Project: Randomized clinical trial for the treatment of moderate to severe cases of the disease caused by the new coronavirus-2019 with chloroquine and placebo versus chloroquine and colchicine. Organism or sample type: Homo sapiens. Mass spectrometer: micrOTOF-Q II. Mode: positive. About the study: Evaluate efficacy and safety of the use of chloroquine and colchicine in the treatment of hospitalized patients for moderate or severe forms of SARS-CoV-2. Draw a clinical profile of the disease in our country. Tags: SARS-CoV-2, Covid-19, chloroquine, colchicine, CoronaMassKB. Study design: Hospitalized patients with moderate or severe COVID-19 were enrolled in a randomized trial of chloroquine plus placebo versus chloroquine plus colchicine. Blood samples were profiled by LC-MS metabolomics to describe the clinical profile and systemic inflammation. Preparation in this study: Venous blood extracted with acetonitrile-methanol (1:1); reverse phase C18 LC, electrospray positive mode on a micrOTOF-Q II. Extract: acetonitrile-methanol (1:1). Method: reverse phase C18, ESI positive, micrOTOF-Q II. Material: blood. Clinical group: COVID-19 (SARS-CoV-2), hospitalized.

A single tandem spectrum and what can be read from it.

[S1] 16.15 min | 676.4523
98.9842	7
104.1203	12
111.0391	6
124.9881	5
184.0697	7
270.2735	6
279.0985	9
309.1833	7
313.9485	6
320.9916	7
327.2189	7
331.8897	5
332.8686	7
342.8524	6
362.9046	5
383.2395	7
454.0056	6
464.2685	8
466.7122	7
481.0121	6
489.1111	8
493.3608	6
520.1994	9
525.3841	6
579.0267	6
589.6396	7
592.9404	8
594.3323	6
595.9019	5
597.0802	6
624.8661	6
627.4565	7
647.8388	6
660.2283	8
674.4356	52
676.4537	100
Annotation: Ion formula probably C35H67NO9P+.
